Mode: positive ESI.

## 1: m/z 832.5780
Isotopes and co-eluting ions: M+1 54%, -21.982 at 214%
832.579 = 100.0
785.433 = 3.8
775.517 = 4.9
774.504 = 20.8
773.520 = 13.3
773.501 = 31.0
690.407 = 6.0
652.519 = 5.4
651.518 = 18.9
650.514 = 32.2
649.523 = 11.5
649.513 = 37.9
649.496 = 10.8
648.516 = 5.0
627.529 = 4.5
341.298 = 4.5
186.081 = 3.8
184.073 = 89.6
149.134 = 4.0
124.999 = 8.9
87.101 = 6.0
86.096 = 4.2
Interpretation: Ion formula probably C46H84NNaO8P+. Class: Glycerophospholipids. tR 746 s. CE 15.
Annotated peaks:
m/z 86.096 C5H12N+
m/z 627.529 C39H72NaO4+
m/z 690.407 C36H62NNaO8P+ (loss of C10H22)
m/z 774.504 C42H74NNaO8P+ (loss of C4H10)
m/z 832.579 C46H84NNaO8P+ precursor

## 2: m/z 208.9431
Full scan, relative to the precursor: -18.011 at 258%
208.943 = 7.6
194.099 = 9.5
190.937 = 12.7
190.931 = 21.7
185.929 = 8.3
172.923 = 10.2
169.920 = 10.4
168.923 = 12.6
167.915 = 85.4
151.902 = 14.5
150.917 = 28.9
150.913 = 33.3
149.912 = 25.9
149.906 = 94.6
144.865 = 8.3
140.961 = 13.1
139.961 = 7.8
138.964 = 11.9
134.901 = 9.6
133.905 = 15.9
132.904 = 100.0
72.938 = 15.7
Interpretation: Reads as inorganic or metal-containing ion. tR 845 s. CE 15.

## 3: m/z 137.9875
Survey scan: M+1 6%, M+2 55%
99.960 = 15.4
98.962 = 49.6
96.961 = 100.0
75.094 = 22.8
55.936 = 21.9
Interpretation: Reads as inorganic or metal-containing ion. A better scan would help confirm this. tR 826 s. CE 15.

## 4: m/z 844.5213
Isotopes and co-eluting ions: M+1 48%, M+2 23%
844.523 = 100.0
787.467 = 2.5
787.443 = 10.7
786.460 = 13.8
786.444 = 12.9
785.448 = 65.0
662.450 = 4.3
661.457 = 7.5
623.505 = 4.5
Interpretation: Likely the lipid PC 38:6 (C46H80NO8P, [M+K]+). Another ion of the same compound would help confirm this. tR 775 s. CE 15.
Annotated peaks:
m/z 662.450 C33H70KNO7P+ (loss of C13H10O)
m/z 785.448 C43H71KO8P+ (loss of C3H9N)
m/z 786.444 C42H70KNO8P+ (loss of C4H10)
m/z 786.460 C43H72KO8P+•
m/z 844.523 C46H80KNO8P+ precursor

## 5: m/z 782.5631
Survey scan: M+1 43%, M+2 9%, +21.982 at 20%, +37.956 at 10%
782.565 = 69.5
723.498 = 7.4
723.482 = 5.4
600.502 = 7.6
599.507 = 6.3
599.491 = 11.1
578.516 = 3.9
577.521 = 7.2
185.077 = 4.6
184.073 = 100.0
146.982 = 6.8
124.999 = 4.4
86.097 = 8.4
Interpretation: Ion formula probably C42H82NNaO8P+. Class: Glycerophospholipids. A better scan would help confirm this. tR 791 s. CE 15.
Annotated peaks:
m/z 86.097 C5H12N+
m/z 146.982 C2H5NaO4P+
m/z 782.565 C42H82NNaO8P+ precursor

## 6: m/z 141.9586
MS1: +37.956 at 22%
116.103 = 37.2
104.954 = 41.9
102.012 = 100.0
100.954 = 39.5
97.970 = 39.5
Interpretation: Reads as inorganic or metal-containing ion. A better scan would help confirm this. tR 838 s. CE 15.

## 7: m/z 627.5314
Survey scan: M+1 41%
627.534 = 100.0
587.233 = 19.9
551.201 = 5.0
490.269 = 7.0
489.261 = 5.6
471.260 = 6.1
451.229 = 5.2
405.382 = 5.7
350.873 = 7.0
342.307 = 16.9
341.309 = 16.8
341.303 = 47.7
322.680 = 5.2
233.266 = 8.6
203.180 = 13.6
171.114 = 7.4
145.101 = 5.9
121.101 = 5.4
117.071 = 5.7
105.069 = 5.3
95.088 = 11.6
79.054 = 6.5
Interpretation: Ion formula probably C41H71O4+. This spectrum alone may not be enough to confirm it. tR 819 s. CE 15.

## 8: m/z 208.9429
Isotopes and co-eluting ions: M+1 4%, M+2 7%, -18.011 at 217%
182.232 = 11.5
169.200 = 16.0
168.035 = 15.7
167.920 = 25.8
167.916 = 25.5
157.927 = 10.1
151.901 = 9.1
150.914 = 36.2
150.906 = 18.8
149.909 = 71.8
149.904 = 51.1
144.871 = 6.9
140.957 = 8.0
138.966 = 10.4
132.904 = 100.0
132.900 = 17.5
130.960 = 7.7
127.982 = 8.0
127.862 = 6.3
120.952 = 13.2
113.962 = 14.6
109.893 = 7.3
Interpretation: Reads as inorganic or metal-containing ion. A better scan would help confirm this. tR 830 s. CE 15.

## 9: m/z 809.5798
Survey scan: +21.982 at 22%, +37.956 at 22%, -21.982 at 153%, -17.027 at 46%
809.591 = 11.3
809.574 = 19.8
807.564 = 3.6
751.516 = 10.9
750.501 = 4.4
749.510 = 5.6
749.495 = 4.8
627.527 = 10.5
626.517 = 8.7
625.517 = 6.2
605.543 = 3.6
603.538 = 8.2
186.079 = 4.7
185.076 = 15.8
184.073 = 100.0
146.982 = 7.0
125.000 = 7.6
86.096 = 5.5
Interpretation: Ion formula probably C44H84NNaO8P+. Class: Glycerophospholipids. What was isolated is the M+1 isotope of that ion. tR 792 s. CE 15.

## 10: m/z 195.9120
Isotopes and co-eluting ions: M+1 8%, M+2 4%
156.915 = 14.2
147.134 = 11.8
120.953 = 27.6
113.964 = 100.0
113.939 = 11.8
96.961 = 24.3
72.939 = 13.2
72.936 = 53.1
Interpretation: Reads as inorganic or metal-containing ion. A better scan would help confirm this. tR 845 s. CE 15.

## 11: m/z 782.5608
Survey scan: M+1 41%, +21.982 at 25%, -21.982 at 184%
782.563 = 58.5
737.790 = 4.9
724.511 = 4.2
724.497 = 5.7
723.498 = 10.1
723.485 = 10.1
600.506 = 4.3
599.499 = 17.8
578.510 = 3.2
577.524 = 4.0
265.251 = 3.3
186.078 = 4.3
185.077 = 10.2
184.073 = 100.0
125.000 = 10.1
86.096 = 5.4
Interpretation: The ion is C42H82NNaO8P+. Class: Glycerophospholipids. A better scan would help confirm this. tR 751 s. CE 15.
Annotated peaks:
m/z 86.096 C5H12N+
m/z 599.499 C37H68NaO4+ (loss of C5H14NO4P)
m/z 600.506 C33H72NNaO4P+ (loss of C9H10O4)
m/z 782.563 C42H82NNaO8P+ precursor

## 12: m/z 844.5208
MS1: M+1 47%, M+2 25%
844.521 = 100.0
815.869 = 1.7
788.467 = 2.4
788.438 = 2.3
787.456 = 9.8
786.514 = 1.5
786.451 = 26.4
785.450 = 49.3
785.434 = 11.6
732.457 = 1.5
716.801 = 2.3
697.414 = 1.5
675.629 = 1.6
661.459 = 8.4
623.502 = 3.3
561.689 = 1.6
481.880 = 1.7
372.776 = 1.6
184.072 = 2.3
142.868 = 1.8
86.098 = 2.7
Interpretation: Likely the lipid PC 38:6 (C46H80NO8P, [M+K]+). Another ion of the same compound would help confirm this. tR 782 s. CE 15.
Annotated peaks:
m/z 785.450 C43H71KO8P+ (loss of C3H9N)
m/z 844.521 C46H80KNO8P+ precursor

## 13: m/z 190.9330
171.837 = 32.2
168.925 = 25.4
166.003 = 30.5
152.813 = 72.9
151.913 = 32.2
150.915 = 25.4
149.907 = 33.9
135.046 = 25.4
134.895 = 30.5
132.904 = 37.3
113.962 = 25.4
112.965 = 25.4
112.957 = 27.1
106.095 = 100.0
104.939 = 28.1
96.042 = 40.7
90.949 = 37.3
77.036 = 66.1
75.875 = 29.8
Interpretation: Reads as inorganic or metal-containing ion. A better scan would help confirm this. tR 837 s. CE 15.

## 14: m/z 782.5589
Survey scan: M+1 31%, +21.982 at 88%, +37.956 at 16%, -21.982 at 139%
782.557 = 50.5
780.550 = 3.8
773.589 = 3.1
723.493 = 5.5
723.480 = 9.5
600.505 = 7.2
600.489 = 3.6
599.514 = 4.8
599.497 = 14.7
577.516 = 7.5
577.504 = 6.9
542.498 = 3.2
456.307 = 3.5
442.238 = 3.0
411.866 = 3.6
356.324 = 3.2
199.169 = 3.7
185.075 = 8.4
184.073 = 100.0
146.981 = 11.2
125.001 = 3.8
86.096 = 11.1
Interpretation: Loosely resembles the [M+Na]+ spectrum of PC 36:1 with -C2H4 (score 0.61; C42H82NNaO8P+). tR 744 s. CE 15.

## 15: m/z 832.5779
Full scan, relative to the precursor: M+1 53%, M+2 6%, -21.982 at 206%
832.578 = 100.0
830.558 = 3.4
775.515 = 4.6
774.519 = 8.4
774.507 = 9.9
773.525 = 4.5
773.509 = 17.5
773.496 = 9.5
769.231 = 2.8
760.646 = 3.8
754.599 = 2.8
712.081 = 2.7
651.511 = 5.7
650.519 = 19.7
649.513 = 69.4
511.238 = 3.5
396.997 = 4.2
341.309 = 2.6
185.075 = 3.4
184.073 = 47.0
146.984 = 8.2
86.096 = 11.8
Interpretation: Ion formula probably C46H84NNaO8P+. Class: Glycerophospholipids. tR 738 s. CE 15.
Annotated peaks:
m/z 86.096 C5H12N+
m/z 146.984 C4H4O4P+
m/z 773.509 C43H75NaO8P+ (loss of C3H9N)
m/z 774.507 C42H74NNaO8P+ (loss of C4H10)
m/z 774.519 C43H76NaO8P+•
m/z 832.578 C46H84NNaO8P+ precursor

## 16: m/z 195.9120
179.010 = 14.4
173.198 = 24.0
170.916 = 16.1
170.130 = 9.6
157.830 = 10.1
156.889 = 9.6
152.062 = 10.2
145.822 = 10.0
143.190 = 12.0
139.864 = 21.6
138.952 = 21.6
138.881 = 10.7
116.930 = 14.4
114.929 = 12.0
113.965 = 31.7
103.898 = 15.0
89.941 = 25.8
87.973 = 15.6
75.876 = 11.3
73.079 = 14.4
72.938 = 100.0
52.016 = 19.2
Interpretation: Reads as inorganic or metal-containing ion. A better scan would help confirm this. tR 836 s. CE 15.

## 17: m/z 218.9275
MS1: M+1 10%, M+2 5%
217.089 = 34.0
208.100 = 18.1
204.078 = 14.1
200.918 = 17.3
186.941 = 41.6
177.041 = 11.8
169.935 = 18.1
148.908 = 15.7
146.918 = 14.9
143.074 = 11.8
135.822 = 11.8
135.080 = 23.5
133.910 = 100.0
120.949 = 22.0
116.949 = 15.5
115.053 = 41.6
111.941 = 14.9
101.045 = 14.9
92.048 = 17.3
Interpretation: Precursor loses H2O to 200.918. tR 842 s. CE 15.

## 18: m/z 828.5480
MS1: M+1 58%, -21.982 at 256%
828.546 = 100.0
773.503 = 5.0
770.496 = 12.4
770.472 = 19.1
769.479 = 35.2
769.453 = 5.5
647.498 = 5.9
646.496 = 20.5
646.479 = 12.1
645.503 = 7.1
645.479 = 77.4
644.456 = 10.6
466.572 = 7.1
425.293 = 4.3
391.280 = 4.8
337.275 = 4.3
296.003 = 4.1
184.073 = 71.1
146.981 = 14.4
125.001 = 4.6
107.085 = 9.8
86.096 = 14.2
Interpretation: Ion formula probably C46H80NNaO8P+. Class: Glycerophospholipids. tR 752 s. CE 15.
Annotated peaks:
m/z 86.096 C5H12N+
m/z 107.085 C8H11+
m/z 146.981 C2H5NaO4P+
m/z 337.275 C21H37O3+
m/z 391.280 C22H40NaO4+
m/z 769.479 C43H71NaO8P+ (loss of C3H9N)
m/z 770.472 C42H70NNaO8P+ (loss of C4H10)
m/z 828.546 C46H80NNaO8P+ precursor

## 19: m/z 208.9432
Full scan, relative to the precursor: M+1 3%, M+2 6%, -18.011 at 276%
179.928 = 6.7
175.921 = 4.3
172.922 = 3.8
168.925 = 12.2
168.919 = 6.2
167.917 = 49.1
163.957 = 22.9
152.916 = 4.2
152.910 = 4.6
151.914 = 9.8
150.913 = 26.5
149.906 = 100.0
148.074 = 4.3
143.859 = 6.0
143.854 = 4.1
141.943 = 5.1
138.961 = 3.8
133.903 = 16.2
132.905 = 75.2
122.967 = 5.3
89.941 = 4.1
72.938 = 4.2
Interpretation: Reads as inorganic or metal-containing ion. tR 837 s. CE 15.

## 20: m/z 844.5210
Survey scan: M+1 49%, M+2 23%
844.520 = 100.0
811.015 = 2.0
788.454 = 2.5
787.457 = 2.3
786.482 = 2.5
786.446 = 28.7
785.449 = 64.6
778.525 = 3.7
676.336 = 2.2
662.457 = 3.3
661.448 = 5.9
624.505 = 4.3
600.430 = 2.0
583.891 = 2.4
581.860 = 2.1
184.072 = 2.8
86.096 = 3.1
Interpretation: Likely the lipid PC 38:6 (C46H80NO8P, [M+K]+). Another ion of the same compound would help confirm this. tR 791 s. CE 15.
Annotated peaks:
m/z 86.096 C5H12N+
m/z 785.449 C43H71KO8P+ (loss of C3H9N)
m/z 786.446 C42H70KNO8P+ (loss of C4H10)
m/z 844.520 C46H80KNO8P+ precursor

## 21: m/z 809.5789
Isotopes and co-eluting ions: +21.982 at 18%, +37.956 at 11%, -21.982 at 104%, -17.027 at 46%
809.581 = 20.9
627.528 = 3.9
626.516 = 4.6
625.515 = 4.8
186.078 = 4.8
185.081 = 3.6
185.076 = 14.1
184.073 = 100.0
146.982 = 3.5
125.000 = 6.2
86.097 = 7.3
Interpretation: Ion formula probably C44H84NNaO8P+. What was isolated is the M+1 isotope of that ion. tR 784 s. CE 15.

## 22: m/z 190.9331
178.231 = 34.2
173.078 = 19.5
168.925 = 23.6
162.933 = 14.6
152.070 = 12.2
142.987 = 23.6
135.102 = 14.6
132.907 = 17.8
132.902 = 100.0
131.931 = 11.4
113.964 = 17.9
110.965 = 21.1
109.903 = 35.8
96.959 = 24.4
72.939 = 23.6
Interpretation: Unknown. tR 828 s. CE 15.

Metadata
Acquired on: Waters SYNAPT G2-S
